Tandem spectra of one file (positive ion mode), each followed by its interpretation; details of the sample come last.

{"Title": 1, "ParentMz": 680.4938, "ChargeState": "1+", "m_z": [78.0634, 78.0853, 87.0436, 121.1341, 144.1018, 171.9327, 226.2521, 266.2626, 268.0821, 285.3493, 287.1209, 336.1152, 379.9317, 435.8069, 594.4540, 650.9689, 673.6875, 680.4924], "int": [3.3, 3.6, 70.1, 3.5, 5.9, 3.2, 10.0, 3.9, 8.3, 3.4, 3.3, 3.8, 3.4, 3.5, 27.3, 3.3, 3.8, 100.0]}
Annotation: By mass alone: 144.1018 C7H14NO2+, 87.0436 C4H7O2+. No confident formula. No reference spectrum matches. Retention time: 8.6 min.

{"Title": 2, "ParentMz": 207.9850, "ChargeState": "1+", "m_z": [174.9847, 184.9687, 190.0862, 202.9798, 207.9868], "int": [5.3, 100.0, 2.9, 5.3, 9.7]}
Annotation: Reads as inorganic or metal-containing ion. Retention time: 4.0 min.

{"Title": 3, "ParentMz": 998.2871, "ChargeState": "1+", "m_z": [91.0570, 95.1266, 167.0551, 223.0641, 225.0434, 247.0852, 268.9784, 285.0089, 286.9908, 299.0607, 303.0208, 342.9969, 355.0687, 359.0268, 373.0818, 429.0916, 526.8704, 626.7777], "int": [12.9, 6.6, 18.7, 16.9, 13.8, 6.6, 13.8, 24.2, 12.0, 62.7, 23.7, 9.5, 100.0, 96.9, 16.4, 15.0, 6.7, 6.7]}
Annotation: Reads as siloxane background ion. Retention time: 11.3 min.

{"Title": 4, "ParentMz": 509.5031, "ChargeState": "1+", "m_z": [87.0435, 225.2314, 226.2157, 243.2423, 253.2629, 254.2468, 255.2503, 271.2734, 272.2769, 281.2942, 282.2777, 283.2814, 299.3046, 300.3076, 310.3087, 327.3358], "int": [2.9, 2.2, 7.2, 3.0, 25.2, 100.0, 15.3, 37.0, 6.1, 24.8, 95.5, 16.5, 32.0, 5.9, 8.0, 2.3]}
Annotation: Tentatively N-[2-(tetradecanoylamino)ethyl]hexadecanamide, CCCCCCCCCCCCCCCC(=O)NCCNC(=O)CCCCCCCCCCCCC or a related isomer (C32H64N2O2, [M+H]+). Retention time: 10.9 min.
Possible structures for C32H64N2O2 [M+H]+ (probability): N-[2-(tetradecanoylamino)ethyl]hexadecanamide, CCCCCCCCCCCCCCCC(=O)NCCNC(=O)CCCCCCCCCCCCC (0.32) | something else (0.68)

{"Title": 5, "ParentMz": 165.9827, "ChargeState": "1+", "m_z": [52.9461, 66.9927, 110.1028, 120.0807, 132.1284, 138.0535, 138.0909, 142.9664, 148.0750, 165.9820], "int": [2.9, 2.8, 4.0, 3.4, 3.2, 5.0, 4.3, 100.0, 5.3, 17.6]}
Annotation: Reads as inorganic or metal-containing ion. Retention time: 8.0 min.

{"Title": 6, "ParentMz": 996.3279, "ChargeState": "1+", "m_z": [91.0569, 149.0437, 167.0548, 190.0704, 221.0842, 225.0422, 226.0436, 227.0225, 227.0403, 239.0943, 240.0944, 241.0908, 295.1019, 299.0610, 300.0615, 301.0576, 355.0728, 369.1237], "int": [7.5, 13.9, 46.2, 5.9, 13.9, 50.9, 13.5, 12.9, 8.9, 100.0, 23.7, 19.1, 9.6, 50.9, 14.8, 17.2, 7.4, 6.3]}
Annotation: Reads as siloxane background ion. Retention time: 13.9 min.

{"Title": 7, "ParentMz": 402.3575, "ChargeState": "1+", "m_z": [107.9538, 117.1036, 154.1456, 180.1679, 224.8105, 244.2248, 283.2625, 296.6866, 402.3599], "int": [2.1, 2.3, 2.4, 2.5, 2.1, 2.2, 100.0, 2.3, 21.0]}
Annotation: Composition C23H48NO4+; not identified further. A better scan would help confirm this. Retention time: 9.2 min.

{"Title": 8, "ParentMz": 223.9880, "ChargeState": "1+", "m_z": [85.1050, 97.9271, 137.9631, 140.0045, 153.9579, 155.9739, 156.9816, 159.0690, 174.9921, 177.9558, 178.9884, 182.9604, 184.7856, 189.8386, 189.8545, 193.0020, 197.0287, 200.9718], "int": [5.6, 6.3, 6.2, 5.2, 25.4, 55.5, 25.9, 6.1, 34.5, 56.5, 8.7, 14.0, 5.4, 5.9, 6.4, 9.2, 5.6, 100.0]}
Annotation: Reads as inorganic or metal-containing ion. Retention time: 15.0 min.

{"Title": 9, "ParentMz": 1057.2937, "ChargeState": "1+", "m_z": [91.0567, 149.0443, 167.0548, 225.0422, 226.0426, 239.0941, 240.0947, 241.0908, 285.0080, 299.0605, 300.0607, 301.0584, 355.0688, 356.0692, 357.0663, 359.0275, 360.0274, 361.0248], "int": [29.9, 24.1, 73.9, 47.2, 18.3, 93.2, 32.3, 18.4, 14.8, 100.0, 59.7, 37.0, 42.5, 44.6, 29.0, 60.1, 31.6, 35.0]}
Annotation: Reads as siloxane background ion. Retention time: 12.0 min.

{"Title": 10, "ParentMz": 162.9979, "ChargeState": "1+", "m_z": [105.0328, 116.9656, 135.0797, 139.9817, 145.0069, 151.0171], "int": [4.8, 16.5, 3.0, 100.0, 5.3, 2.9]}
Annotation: Reads as inorganic or metal-containing ion. Retention time: 4.5 min.

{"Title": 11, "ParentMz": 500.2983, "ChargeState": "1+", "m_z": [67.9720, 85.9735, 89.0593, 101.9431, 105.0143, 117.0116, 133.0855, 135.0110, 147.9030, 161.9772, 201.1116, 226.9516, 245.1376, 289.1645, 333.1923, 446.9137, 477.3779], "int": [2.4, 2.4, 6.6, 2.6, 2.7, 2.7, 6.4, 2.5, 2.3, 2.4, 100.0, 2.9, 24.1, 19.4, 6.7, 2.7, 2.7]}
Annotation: By mass alone: 133.0855 C6H13O3+, 89.0593 C4H9O2+. Candidate ion formulas, none certain: C29H42NO6+ 0.11. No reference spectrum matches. Retention time: 5.3 min.

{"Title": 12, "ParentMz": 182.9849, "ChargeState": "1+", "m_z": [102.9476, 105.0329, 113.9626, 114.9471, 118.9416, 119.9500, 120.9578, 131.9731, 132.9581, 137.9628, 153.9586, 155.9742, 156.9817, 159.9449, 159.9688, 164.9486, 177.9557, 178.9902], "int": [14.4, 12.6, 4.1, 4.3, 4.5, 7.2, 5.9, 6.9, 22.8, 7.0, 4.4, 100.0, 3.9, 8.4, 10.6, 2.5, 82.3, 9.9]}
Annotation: Reads as inorganic or metal-containing ion. Retention time: 15.3 min.

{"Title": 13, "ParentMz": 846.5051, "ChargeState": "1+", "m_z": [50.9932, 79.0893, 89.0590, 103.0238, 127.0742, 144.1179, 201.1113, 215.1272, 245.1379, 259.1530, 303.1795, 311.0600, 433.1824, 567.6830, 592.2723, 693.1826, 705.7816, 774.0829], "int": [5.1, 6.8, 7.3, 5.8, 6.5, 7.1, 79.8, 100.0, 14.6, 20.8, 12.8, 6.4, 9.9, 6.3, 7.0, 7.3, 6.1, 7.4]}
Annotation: C39H76NO18+; most likely C39H72O18 as [M+NH4]+. No structure assigned. Retention time: 7.5 min.
Possible structures for C39H72O18 [M+NH4]+ (probability): O=C(O)CCCCCCCC(=O)OCCOCCOCCOCCOCCOCCOCCOCCOCCOCCOCCOC(=O)CCCCCCC(=O)O (in silico) (0.22) | something else (0.78)

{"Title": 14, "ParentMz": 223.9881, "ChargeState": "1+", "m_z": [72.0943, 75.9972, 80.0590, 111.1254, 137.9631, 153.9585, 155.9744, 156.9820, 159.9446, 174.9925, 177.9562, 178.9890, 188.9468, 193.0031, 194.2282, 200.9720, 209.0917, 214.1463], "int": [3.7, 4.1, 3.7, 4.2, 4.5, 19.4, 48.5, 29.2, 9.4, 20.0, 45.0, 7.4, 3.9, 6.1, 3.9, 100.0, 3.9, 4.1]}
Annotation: Reads as inorganic or metal-containing ion. Retention time: 9.4 min.

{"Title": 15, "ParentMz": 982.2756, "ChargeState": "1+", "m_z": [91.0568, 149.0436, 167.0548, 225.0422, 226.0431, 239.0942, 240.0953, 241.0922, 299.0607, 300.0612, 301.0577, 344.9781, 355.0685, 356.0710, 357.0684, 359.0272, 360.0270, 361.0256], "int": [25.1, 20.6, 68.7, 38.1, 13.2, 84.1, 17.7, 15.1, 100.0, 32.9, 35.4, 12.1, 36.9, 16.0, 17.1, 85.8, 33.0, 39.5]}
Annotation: Reads as siloxane background ion. Retention time: 12.4 min.

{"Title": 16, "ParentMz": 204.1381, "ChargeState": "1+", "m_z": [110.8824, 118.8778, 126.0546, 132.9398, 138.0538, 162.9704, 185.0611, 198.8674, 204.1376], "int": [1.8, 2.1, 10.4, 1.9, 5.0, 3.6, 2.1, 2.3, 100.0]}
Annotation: Tentative composition C13H18NO+. Retention time: 9.4 min.

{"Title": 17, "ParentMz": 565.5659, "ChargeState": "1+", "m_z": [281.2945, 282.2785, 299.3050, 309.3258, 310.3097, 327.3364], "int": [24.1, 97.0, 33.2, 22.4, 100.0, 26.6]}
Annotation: [M+H]+ of C36H72N2O2; probably N-[2-(hexadecanoylamino)ethyl]octadecanamide, CCCCCCCCCCCCCCCCCC(=O)NCCNC(=O)CCCCCCCCCCCCCCC or a near isomer. Retention time: 12.8 min.
Possible structures for C36H72N2O2 [M+H]+ (probability): N-[2-(hexadecanoylamino)ethyl]octadecanamide, CCCCCCCCCCCCCCCCCC(=O)NCCNC(=O)CCCCCCCCCCCCCCC (0.73) | something else (0.27)

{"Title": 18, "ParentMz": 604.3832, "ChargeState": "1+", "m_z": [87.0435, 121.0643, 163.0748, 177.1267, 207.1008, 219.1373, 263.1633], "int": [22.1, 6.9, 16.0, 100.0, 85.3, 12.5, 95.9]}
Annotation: Likely Cc1cc(CCC(=O)OCCOCCOCCOC(=O)CCc2cc(C)c(O)c(C(C)(C)C)c2)cc(C(C)(C)C)c1O (C34H50O8, [M+NH4]+). Likely class: Benzene and substituted derivatives. Retention time: 10.9 min.
Possible structures for C34H50O8 [M+NH4]+ (probability): Cc1cc(CCC(=O)OCCOCCOCCOC(=O)CCc2cc(C)c(O)c(C(C)(C)C)c2)cc(C(C)(C)C)c1O (0.85) | something else (0.15)

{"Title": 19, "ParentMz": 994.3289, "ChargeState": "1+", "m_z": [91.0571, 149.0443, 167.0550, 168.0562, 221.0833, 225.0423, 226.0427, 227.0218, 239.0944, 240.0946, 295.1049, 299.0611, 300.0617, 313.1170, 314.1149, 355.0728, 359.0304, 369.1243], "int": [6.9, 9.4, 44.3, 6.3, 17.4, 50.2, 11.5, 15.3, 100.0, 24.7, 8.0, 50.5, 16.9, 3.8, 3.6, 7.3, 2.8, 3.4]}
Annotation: Reads as siloxane background ion. Retention time: 13.6 min.

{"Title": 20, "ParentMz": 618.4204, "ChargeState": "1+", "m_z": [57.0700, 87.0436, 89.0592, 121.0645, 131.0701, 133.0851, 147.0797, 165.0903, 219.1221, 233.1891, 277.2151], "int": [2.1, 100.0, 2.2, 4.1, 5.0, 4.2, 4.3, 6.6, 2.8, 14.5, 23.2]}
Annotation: Tentatively CCCCCCCCc1ccc(OCCOCCOCCOCCOCCOCCOCCOCCOC(C)=O)cc1 or a related isomer (C32H56O10, [M+NH4]+). Retention time: 10.0 min.
Possible structures for C32H56O10 [M+NH4]+ (probability): CCCCCCCCc1ccc(OCCOCCOCCOCCOCCOCCOCCOCCOC(C)=O)cc1 (0.21) | CC(=O)OCCOCCOCCOCCOCCOCCOCCOCCOc1ccc(C(C)(C)CC(C)(C)C)cc1 (in silico) (0.05) | something else (0.74)

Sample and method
Acquired on: Q Exactive
Run type: standard
Project: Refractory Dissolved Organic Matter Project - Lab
